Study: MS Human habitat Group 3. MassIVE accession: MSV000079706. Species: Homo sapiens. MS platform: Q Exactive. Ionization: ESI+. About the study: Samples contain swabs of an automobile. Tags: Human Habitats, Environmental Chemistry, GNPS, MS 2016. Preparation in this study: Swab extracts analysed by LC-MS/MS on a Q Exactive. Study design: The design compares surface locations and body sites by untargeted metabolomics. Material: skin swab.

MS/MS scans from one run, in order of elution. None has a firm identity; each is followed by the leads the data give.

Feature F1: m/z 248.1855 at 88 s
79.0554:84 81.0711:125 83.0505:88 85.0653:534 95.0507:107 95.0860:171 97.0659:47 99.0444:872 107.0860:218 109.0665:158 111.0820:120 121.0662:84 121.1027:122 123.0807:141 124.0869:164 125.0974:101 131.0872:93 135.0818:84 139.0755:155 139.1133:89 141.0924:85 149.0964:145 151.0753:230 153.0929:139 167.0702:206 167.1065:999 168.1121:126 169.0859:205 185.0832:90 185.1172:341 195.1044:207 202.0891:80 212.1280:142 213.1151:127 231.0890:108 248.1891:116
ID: C12H26NO4+; most likely C12H22O4 as [M+NH4]+. No structure assigned. Estimated probability 0.83.
Annotated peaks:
185.1172 C10H17O3+ (loss of C2H9NO)
167.1065 C10H15O2+ (loss of C2H11NO2)
149.0964 C10H13O+ (loss of C2H13NO3)
123.0807 C8H11O+ (loss of C4H15NO3)
107.0860 C8H11+ (loss of C4H15NO4)
99.0444 C5H7O2+ (loss of C7H19NO2)
95.0860 C7H11+ (loss of C5H15NO4)
85.0653 C5H9O+ (loss of C7H17NO3)

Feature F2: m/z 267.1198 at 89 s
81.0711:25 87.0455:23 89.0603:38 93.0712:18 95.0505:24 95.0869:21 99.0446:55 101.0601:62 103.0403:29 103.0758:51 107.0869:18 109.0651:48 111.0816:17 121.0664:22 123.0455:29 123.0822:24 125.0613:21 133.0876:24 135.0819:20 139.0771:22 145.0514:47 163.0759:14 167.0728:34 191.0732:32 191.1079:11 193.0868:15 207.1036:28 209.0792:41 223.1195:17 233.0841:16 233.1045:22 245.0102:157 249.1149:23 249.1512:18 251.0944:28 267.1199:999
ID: Tentative composition C12H20NaO5+. This scan alone may not settle the call.

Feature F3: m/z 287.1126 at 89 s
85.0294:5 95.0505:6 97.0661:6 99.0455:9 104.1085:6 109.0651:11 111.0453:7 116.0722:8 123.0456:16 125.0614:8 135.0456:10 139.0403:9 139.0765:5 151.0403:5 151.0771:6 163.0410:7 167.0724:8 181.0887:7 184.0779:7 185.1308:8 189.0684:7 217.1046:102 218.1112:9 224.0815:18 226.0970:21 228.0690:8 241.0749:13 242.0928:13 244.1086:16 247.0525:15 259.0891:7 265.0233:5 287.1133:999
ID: Tentative composition C13H19O7+. This scan alone may not settle the call.

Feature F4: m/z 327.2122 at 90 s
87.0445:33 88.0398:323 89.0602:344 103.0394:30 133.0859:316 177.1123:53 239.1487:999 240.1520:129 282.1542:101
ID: C13H31N2O7+; most likely C13H27NO7 as [M+NH4]+. No structure assigned. Estimated probability 0.81.
Annotated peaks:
282.1542 C11H24NO7+ (loss of C2H7N)
239.1487 C10H23O6+ (loss of C3H8N2O)
177.1123 C8H17O4+ (loss of C5H14N2O3)
89.0602 C4H9O2+
88.0398 C3H6NO2+

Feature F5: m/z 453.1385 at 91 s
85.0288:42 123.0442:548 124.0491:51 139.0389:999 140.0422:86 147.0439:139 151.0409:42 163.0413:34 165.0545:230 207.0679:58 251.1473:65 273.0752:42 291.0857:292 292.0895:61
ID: [M+H]+ of C21H24O11; a weak lead is Catechin 7-O-glucopyranoside, OCC1OC(Oc2cc(O)c3c(c2)OC(c2ccc(O)c(O)c2)C(O)C3)C(O)C(O)C1O or something close to it. Estimated probability 0.50.
Annotated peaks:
291.0857 C15H15O6+ (loss of C6H10O5)
273.0752 C15H13O5+ (loss of C6H12O6)
165.0545 C9H9O3+
147.0439 C9H7O2+
139.0389 C7H7O3+
123.0442 C7H7O2+
85.0288 C4H5O2+
Structure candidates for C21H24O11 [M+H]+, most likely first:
Catechin 7-O-glucopyranoside, OCC1OC(Oc2cc(O)c3c(c2)OC(c2ccc(O)c(O)c2)C(O)C3)C(O)C(O)C1O (50%)
Catechin-5-O-glucoside, OCC1OC(Oc2cc(O)cc3c2CC(O)C(c2ccc(O)c(O)c2)O3)C(O)C(O)C1O (17%)
Catechin 4'-O-glucopyranoside, OCC1OC(Oc2ccc(C3Oc4cc(O)cc(O)c4CC3O)cc2O)C(O)C(O)C1O (7%)
Catechin 3'-glucoside, OCC1OC(Oc2cc(C3Oc4cc(O)cc(O)c4CC3O)ccc2O)C(O)C(O)C1O (5%)
other (21%)

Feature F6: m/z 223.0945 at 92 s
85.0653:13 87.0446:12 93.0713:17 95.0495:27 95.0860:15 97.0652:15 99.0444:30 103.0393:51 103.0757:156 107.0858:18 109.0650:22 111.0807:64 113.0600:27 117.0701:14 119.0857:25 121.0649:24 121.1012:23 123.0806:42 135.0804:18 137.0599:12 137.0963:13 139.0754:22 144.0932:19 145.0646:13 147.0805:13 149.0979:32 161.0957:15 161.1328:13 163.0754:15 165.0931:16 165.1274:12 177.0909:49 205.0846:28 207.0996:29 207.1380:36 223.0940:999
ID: C10H16NaO4+; most likely C10H16O4 as [M+Na]+. No structure assigned. This scan alone may not settle the call. Estimated probability 0.85.
Annotated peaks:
223.0940 C10H16NaO4+ (precursor)
205.0846 C10H14NaO3+ (loss of H2O)
163.0754 C10H11O2+ (loss of H5NaO2)
147.0805 C10H11O+ (loss of H5NaO3)
145.0646 C10H9O+ (loss of H7NaO3)
139.0754 C8H11O2+ (loss of C2H5NaO2)
137.0963 C9H13O+ (loss of CH3NaO3)
137.0599 C8H9O2+ (loss of C2H7NaO2)
135.0804 C9H11O+ (loss of CH5NaO3)
123.0806 C8H11O+ (loss of C2H5NaO3)
121.1012 C9H13+ (loss of CH3NaO4)
121.0649 C8H9O+ (loss of C2H7NaO3)
119.0857 C9H11+ (loss of CH5NaO4)
117.0701 C9H9+ (loss of CH7NaO4)
113.0600 C6H9O2+ (loss of C4H7NaO2)
111.0807 C7H11O+ (loss of C3H5NaO3)
109.0650 C7H9O+ (loss of C3H7NaO3)
107.0858 C8H11+ (loss of C2H5NaO4)
103.0757 C5H11O2+ (loss of C5H5NaO2)
103.0393 C4H7O3+ (loss of C6H9NaO)
99.0444 C5H7O2+ (loss of C5H9NaO2)
97.0652 C6H9O+ (loss of C4H7NaO3)
95.0860 C7H11+ (loss of C3H5NaO4)
95.0495 C6H7O+ (loss of C4H9NaO3)
87.0446 C4H7O2+ (loss of C6H9NaO2)
85.0653 C5H9O+ (loss of C5H7NaO3)

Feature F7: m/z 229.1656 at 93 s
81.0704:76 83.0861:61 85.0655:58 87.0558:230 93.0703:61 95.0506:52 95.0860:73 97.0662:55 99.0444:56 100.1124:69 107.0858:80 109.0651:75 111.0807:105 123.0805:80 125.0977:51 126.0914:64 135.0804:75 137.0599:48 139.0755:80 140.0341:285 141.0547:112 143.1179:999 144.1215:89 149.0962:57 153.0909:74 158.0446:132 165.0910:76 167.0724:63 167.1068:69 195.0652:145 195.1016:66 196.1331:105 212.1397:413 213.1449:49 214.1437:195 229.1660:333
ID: C10H21N4O2+; most likely C10H20N4O2 as [M+H]+. No structure assigned. This scan alone may not settle the call. Estimated probability 0.75.
Annotated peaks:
229.1660 C10H21N4O2+ (precursor)
212.1397 C10H18N3O2+ (loss of NH3)
143.1179 C7H15N2O+ (loss of C3H6N2O)
139.0755 C8H11O2+ (loss of C2H10N4)
126.0914 C7H12NO+ (loss of C3H9N3O)
123.0805 C8H11O+ (loss of C2H10N4O)
111.0807 C7H11O+ (loss of C3H10N4O)
109.0651 C7H9O+ (loss of C3H12N4O)
107.0858 C8H11+ (loss of C2H10N4O2)
100.1124 C6H14N+ (loss of C4H7N3O2)
99.0444 C5H7O2+ (loss of C5H14N4)
95.0860 C7H11+ (loss of C3H10N4O2)
93.0703 C7H9+ (loss of C3H12N4O2)
87.0558 C3H7N2O+ (loss of C7H14N2O)
85.0655 C5H9O+ (loss of C5H12N4O)
83.0861 C6H11+ (loss of C4H10N4O2)
81.0704 C6H9+ (loss of C4H12N4O2)
Structure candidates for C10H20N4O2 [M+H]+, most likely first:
NCCCCCCNC(=O)N1CCNC1=O (in silico) (15%)
O=C1NCCCCCCNC(=O)NCCN1 (in silico) (4%)
other (81%)

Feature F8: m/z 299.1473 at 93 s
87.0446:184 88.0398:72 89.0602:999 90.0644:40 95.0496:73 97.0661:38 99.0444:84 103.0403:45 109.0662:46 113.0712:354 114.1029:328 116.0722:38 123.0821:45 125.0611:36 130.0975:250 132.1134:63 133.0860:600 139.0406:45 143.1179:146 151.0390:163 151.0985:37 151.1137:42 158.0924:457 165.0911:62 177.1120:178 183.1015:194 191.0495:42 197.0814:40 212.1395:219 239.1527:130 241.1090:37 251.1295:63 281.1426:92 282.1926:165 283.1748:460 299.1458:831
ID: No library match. Formula: undetermined. Fragments with one fitting formula: 158.0924 C6H12N3O2+, 143.1179 C7H15N2O+, 132.1134 C5H14N3O+, 130.0975 C5H12N3O+, 113.0712 C5H9N2O+, 99.0444 C5H7O2+, 95.0496 C6H7O+, 89.0602 C4H9O2+, 88.0398 C3H6NO2+, 87.0446 C4H7O2+. Often a marker: 89.0602 (polyethylene glycol unit); isomers are possible.

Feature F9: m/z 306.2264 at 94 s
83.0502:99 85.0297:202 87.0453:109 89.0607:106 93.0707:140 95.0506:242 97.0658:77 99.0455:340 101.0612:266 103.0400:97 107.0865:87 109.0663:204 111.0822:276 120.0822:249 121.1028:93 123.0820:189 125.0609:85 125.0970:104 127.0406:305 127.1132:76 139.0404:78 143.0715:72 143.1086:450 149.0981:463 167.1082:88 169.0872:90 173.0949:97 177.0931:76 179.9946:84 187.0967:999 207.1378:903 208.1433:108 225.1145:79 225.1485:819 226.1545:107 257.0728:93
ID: Tentative composition C15H32NO5+. The call may need more than this one scan.

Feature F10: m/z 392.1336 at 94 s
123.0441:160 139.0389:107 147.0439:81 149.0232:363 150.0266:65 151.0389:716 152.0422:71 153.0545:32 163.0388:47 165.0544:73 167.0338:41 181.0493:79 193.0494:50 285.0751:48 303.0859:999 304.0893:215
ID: C19H22NO8+; most likely C19H18O8 as [M+NH4]+. No structure assigned. Estimated probability 0.89.
Annotated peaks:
303.0859 C16H15O6+ (loss of C3H7NO2)
285.0751 C16H13O5+ (loss of C3H9NO3)
193.0494 C10H9O4+ (loss of C9H13NO4)
181.0493 C9H9O4+
167.0338 C8H7O4+
165.0544 C9H9O3+
163.0388 C9H7O3+
151.0389 C8H7O3+
149.0232 C8H5O3+
147.0439 C9H7O2+
139.0389 C7H7O3+
123.0441 C7H7O2+

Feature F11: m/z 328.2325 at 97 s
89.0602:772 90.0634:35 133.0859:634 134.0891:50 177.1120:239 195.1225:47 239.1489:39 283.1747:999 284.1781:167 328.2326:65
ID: Tentatively CCOCCOCCOCCOCCOCCOCCO (C14H30O7, [M+NH4]+). Class: Organooxygen compounds. Estimated probability 0.62.
Annotated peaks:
328.2326 C14H34NO7+ (precursor)
283.1747 C12H27O7+ (loss of C2H7N)
195.1225 C8H19O5+ (loss of C6H15NO2)
177.1120 C8H17O4+ (loss of C6H17NO3)
89.0602 C4H9O2+
Structure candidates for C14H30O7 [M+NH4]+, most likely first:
CCOCCOCCOCCOCCOCCOCCO (62%)
other (38%)

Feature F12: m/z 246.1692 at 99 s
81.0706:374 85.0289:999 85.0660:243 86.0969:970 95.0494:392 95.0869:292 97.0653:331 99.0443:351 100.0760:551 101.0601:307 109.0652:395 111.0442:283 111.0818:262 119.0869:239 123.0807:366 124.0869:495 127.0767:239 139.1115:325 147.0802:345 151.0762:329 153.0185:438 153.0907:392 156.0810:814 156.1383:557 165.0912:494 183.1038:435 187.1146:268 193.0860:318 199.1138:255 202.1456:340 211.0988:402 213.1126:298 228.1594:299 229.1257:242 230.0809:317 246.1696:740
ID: Tentative composition C12H24NO4+.

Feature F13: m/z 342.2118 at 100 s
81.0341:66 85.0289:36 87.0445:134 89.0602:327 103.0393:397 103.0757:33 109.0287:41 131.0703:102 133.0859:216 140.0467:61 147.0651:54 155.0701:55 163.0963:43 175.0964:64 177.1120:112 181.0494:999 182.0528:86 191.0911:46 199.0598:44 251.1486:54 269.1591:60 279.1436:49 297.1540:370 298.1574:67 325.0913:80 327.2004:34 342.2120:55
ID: Tentative composition C14H32NO8+. Estimated probability 0.67.
Annotated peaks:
342.2120 C14H32NO8+ (precursor)
297.1540 C12H25O8+ (loss of C2H7N)
279.1436 C12H23O7+ (loss of C2H9NO)
269.1591 C11H25O7+ (loss of C3H7NO)
251.1486 C11H23O6+ (loss of C3H9NO2)
181.0494 C9H9O4+ (loss of C5H23NO4)
177.1120 C8H17O4+ (loss of C6H15NO4)
175.0964 C8H15O4+ (loss of C6H17NO4)
163.0963 C7H15O4+ (loss of C7H17NO4)
155.0701 C8H11O3+ (loss of C6H21NO5)
147.0651 C6H11O4+ (loss of C8H21NO4)
131.0703 C6H11O3+
109.0287 C6H5O2+
103.0393 C4H7O3+
89.0602 C4H9O2+
87.0445 C4H7O2+
81.0341 C5H5O+

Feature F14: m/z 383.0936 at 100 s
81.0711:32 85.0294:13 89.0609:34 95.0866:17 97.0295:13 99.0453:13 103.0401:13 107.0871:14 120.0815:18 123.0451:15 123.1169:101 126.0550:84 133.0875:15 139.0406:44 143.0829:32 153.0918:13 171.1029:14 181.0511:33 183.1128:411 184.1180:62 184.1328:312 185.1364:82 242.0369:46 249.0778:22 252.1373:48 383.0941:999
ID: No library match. Formula: undetermined. Fragments with one fitting formula: 126.0550 C6H8NO2+, 123.1169 C9H15+.

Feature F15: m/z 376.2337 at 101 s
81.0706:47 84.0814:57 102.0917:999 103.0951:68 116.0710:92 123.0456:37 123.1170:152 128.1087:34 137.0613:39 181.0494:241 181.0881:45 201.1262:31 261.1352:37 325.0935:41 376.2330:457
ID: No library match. Tentative formulas, best first: C18H34NO7+ (score 0.27, explains 65%). Fragments with one fitting formula: 123.1170 C9H15+, 116.0710 C5H10NO2+, 102.0917 C5H12NO+, 84.0814 C5H10N+.

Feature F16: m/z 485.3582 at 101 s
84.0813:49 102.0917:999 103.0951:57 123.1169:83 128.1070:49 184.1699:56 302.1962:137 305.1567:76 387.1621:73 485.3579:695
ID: [M+H]+ of C26H48N2O6, probably CC1(C)CC(OC(=O)CCC(=O)OC2CC(C)(C)N(CCO)C(C)(C)C2)CC(C)(C)N1CCO. Class: Piperidines. Estimated probability 0.71.
Annotated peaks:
485.3579 C26H49N2O6+ (precursor)
302.1962 C15H28NO5+ (piece *OC(=O)CCC(=O)OC1CC(C)(C)N(CCO)C(C)(C)C1)
184.1699 C11H22NO+ (piece *C1CC(C)(C)N(CCO)C(C)(C)C1)
128.1070 C7H14NO+
123.1169 C9H15+
102.0917 C5H12NO+
84.0813 C5H10N+ tetrahydropyridinium (piperidine type)
Structure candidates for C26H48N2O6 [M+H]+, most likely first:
CC1(C)CC(OC(=O)CCC(=O)OC2CC(C)(C)N(CCO)C(C)(C)C2)CC(C)(C)N1CCO (71%)
CCON1C(C)(C)CC(OC(=O)CCC(=O)OC2CC(C)(C)N(OCC)C(C)(C)C2)CC1(C)C (4%)
other (25%)
